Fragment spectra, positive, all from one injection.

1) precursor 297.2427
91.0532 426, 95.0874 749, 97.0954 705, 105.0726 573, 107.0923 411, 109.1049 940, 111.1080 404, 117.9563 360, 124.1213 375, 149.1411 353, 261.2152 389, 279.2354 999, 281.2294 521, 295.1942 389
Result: Best ion formula, uncertain: C18H33O3+. Some main peaks are unassigned, so the spectrum may be mixed. tR 1099 s.

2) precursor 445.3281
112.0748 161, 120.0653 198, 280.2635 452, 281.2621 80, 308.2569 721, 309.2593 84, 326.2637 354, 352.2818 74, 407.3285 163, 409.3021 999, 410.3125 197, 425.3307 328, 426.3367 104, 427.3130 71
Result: Precursor loses 2 H2O to 409.3021. Ranked ion formulas (unconfirmed): C23H45N2O6+, score 0.16. tR 1112 s.

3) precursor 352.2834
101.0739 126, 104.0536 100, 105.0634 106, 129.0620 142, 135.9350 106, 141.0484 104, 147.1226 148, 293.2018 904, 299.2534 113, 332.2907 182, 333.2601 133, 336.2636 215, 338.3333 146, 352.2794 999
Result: Best ion formula, uncertain: C19H39NNaO3+. Another ion of the same compound would help confirm this. Some main peaks are unassigned, so the spectrum may be mixed. tR 1101 s.

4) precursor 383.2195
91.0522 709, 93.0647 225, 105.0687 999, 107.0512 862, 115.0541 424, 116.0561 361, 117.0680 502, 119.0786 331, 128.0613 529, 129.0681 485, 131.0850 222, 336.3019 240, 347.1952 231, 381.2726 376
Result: Precursor loses 2 H2O to 347.1952. tR 1086 s.

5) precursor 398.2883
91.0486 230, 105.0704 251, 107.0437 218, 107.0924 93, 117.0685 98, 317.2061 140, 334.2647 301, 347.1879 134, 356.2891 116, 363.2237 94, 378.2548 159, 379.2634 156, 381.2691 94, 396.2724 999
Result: Best ion formula, uncertain: C22H40NO5+. Another ion of the same compound would help confirm this. tR 1092 s.

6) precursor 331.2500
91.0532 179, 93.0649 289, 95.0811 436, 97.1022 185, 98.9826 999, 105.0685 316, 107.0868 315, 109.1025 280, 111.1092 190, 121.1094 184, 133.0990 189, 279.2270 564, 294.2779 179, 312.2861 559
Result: By mass alone: 109.1025 C8H13+, 107.0868 C8H11+, 97.1022 C7H13+. tR 1105 s.

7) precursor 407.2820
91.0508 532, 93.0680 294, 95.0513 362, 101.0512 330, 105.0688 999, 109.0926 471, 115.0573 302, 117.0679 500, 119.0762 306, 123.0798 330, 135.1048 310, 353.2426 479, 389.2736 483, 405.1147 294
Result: Best ion formula, uncertain: C24H39O5+. Some main peaks are unassigned, so the spectrum may be mixed. tR 1137 s.

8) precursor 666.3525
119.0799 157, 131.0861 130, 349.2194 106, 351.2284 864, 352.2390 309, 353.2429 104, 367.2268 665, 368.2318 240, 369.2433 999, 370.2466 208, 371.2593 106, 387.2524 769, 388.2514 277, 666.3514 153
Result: No confident match or formula. tR 1119 s.

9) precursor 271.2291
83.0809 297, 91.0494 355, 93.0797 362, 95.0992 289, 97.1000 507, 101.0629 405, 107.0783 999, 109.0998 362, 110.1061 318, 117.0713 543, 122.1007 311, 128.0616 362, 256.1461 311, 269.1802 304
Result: No confident match or formula. tR 1106 s.

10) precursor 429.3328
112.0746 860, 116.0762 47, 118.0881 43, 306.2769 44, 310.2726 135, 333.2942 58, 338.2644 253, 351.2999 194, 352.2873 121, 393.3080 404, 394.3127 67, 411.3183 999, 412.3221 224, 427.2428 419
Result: Precursor loses H2O to 411.3183, 2 H2O to 393.3080, C3H9NO2 to 338.2644. tR 1091 s.

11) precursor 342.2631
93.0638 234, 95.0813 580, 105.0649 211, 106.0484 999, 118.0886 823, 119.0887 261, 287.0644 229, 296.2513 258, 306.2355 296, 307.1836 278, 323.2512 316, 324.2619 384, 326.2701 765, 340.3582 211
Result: Best ion formula, uncertain: C19H36NO4+. Some main peaks are unassigned, so the spectrum may be mixed. tR 1104 s.

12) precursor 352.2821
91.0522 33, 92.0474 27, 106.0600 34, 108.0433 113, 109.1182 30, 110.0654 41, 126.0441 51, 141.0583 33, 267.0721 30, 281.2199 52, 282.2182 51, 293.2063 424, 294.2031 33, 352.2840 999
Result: Precursor loses C3H9N to 293.2063. Ranked ion formulas (unconfirmed): C21H38NO3+, score 0.19. tR 1129 s.

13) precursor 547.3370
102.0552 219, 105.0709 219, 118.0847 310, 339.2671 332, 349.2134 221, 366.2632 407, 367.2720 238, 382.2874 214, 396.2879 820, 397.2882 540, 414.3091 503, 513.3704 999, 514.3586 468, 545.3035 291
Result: Precursor loses C6H12O6 to 367.2720. By mass alone: 118.0847 C5H12NO2+, 102.0552 C4H8NO2+. tR 1106 s.

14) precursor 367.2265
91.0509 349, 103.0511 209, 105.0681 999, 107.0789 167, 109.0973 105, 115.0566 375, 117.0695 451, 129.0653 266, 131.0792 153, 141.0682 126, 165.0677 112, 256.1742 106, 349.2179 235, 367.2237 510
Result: Best ion formula, uncertain: C24H31O3+. tR 1115 s.
Peaks:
105.0681 C8H9+
117.0695 C9H9+
141.0682 C11H9+
165.0677 C13H9+
349.2179 C24H29O2+ loss of H2O
367.2237 C24H31O3+ (precursor)

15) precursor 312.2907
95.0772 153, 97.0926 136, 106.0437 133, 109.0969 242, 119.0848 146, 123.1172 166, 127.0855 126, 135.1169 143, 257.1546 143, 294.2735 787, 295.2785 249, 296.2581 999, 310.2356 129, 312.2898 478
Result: Best ion formula, uncertain: C19H38NO2+. Some main peaks are unassigned, so the spectrum may be mixed. tR 1127 s.

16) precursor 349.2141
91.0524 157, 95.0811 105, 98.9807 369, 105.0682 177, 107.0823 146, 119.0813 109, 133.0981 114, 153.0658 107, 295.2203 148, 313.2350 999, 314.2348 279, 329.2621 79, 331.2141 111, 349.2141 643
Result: Best ion formula, uncertain: C24H29O2+. Possibly formed in the source. Some main peaks are unassigned, so the spectrum may be mixed. tR 1117 s.

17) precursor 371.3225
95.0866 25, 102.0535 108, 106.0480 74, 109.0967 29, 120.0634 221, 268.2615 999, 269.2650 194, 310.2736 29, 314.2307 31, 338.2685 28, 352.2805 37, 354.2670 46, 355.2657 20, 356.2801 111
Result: Best ion formula, uncertain: C21H43N2O3+. tR 1124 s.
Peaks:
102.0535 C4H8NO2+
106.0480 C3H8NO3+
120.0634 C4H10NO3+
268.2615 C17H34NO+ loss of C4H9NO2

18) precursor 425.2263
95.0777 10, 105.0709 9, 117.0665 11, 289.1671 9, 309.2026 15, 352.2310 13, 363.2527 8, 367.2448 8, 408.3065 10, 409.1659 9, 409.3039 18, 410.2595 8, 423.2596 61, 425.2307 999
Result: The ion is C24H34NaO5+. Another ion of the same compound would help confirm this. tR 1116 s.

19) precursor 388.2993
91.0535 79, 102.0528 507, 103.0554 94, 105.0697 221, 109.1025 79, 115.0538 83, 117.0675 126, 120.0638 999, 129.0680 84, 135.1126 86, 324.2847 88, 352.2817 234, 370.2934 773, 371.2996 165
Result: By mass alone: 120.0638 C4H10NO3+, 109.1025 C8H13+, 102.0528 C4H8NO2+. tR 1136 s.

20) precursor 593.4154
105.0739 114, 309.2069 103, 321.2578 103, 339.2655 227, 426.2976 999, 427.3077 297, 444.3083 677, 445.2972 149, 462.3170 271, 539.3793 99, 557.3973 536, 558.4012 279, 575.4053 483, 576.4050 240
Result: Precursor loses H2O to 575.4053. Ranked ion formulas (unconfirmed): C33H57N2O7+, score 0.36. tR 1134 s.

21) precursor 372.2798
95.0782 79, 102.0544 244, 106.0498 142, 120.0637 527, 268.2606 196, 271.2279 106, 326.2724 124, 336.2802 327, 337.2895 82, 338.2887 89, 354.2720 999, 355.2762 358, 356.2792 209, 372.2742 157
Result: Precursor loses CH2O2 to 326.2724. By mass alone: 120.0637 C4H10NO3+, 102.0544 C4H8NO2+. tR 1133 s.

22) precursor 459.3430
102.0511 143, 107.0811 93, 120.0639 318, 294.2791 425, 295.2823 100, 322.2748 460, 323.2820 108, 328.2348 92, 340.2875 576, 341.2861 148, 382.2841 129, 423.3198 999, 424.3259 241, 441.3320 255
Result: Best ion formula, uncertain: C24H47N2O6+. tR 1107 s.
Peaks:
107.0811 C3H11N2O2+
120.0639 C4H10NO3+
294.2791 C19H36NO+ loss of C5H11NO5
322.2748 C20H36NO2+ loss of C4H11NO4
423.3198 C24H43N2O4+ loss of 2 H2O
441.3320 C24H45N2O5+ loss of H2O

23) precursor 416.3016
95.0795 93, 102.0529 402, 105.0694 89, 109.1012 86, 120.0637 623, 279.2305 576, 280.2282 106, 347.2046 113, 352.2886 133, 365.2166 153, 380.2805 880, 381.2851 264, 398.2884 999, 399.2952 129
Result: Ion C22H42NO6+, likely [M+H]+ of C22H41NO6; structure open. tR 1088 s.
Peaks:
102.0529 C4H8NO2+
105.0694 C8H9+
109.1012 C8H13+
120.0637 C4H10NO3+
279.2305 C18H31O2+ loss of C4H11NO4
280.2282 C17H30NO2+ loss of C5H12O4
380.2805 C22H38NO4+ loss of 2 H2O
398.2884 C22H40NO5+ loss of H2O

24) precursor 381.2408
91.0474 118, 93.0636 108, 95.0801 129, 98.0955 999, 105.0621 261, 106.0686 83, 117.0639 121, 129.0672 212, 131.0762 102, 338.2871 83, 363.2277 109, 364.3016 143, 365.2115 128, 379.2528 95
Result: Precursor loses H2O to 363.2277. By mass alone: 117.0639 C4H9N2O2+, 98.0955 C6H12N+. tR 1113 s.

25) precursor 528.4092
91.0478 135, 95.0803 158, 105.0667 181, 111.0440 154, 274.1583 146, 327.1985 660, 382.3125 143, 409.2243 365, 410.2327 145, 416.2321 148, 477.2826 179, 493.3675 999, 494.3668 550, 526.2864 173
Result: Precursor loses H2O + NH3 to 493.3675. Ranked ion formulas (unconfirmed): C30H58NO4S+, score 0.08. tR 1111 s.

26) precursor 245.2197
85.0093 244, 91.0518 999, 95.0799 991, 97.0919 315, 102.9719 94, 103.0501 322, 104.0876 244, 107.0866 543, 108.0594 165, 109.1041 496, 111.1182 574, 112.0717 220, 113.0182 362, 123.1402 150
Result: Not annotated. tR 1135 s.

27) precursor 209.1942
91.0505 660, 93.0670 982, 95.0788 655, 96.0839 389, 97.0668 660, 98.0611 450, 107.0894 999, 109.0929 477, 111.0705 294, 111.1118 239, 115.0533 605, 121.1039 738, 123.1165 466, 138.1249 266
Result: Unassigned. tR 1122 s.

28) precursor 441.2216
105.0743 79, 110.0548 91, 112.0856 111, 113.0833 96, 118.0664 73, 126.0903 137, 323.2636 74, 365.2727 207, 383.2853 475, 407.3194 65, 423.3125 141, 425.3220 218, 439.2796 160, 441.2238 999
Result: Unknown. tR 1096 s.

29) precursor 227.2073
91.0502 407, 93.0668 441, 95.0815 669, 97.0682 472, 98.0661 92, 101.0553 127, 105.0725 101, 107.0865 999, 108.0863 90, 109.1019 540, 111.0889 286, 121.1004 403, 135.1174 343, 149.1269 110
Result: Unknown. tR 1133 s.

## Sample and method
Organism: Bacillus velezensis
Acquired on: micrOTOF-Q II
Preparation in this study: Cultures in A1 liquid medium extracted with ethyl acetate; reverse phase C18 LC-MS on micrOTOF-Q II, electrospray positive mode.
Material: bacterial culture extract
Insecticidal activity class: C
Method: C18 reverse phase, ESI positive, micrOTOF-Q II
Medium: A1 liquid medium
Extract: ethyl acetate
Study: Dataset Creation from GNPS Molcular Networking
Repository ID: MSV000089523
